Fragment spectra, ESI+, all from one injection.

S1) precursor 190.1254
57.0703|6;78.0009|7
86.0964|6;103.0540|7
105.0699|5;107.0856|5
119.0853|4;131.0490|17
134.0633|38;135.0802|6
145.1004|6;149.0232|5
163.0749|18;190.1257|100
Best ion formula, uncertain: C9H20NOS+. This spectrum alone may not be enough to confirm it. tR 242 s.

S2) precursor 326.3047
62.0604|100 "C2H8NO+";112.0609|6
121.0723|6;175.0083|7
326.3050|25 "C20H40NO2+ precursor"
Likely the lipid NAE 18:1 (C20H39NO2, [M+H]+). tR 446 s.

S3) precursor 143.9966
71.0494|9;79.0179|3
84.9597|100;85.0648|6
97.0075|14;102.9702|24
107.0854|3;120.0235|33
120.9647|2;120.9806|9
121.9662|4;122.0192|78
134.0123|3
Formula: undetermined. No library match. tR 216 s.

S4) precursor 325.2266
71.0855|8 "C5H11+";176.1068|72 "C11H14NO+"
195.9902|7;256.9848|7
275.0539|8;281.1646|17 "C18H21N2O+ (loss of C3H8)"
323.2508|8;325.2272|100 "C21H29N2O+ precursor"
Best ion formula, uncertain: C21H29N2O+. Class: Benzene and substituted derivatives. tR 385 s.

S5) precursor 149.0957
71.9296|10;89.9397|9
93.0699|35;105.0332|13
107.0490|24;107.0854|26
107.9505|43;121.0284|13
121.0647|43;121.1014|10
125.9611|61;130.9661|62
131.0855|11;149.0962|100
The ion is C10H13O+. tR 140 s.

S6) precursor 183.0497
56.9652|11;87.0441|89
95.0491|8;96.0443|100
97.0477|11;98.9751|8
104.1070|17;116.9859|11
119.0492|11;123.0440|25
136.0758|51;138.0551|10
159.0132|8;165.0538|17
Formula: undetermined. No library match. tR 20 s.

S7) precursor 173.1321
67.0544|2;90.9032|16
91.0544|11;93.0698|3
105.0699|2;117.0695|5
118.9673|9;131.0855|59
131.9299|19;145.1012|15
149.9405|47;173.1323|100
The ion is C13H17+. tR 491 s.

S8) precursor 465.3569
81.0699|17 "C6H9+";95.0854|13 "C7H11+"
107.0852|9 "C8H11+";109.1010|24 "C8H13+"
121.1007|8 "C9H13+";125.0596|27 "C7H9O2+"
126.0218|33;131.0855|8 "C10H11+"
145.1005|8 "C11H13+";149.0961|17 "C10H13O+"
191.1066|15 "C12H15O2+";209.1169|100 "C12H17O3+"
341.2864|8;465.3577|41 "C28H49O5+ precursor"
Likely formula C28H48O5 ([M+H]+, ion C28H49O5+). tR 527 s.

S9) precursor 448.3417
61.9896|3;65.9695|4
67.0062|3;128.0704|7 "C6H10NO2+"
132.8439|4;177.0885|6
196.2167|4;330.1541|5
408.2839|4;412.9060|6
430.3305|100 "C27H44NO3+ (loss of H2O)";431.3333|11
The ion is C27H46NO4+. Class: Steroids and steroid derivatives. A better scan would help confirm this. tR 226 s.

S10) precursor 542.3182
70.0654|61 "C4H8N+";86.0964|18 "C5H12N+"
149.0268|4;173.9995|5
201.0860|7 "C8H13N2O4+";229.1548|100 "C11H21N2O3+"
389.9261|5;453.4485|5
481.6711|5
Likely formula C25H43N5O8 ([M+H]+, ion C25H44N5O8+). tR 186 s.

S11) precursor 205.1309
93.0696|5 "C7H9+";105.0700|6 "C8H9+"
107.0852|5 "C8H11+ (loss of C2H7N2NaO)";113.9636|8
125.0235|8;131.0857|5 "C10H11+ (loss of H7N2NaO)"
131.9745|6;145.1012|11
159.1175|9;163.1128|5
178.1200|73 "C9H17NNaO+ (loss of HCN)";187.1116|7
187.1488|5;205.1324|100 "C10H18N2NaO+ precursor"
The ion is C10H18N2NaO+. A better scan would help confirm this. tR 203 s.

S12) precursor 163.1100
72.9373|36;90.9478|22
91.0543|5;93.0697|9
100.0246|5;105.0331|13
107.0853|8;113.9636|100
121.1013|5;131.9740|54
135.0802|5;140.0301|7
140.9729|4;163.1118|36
By mass alone: 121.1013 C9H13+, 107.0853 C8H11+, 105.0331 C7H5O+, 93.0697 C7H9+. Formula: undetermined. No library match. tR 332 s.

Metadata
Source: Homo sapiens
Mass spectrometer: Q Exactive
Time: visit 2
Material: stool
Extract: ethanol-water (9:1)
Method: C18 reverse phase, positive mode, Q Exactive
Treatment: sleep restriction/sleep loss
Study: ONR Primary - Stool
Tags: metabolomics, GNPS, Humans, Sleep
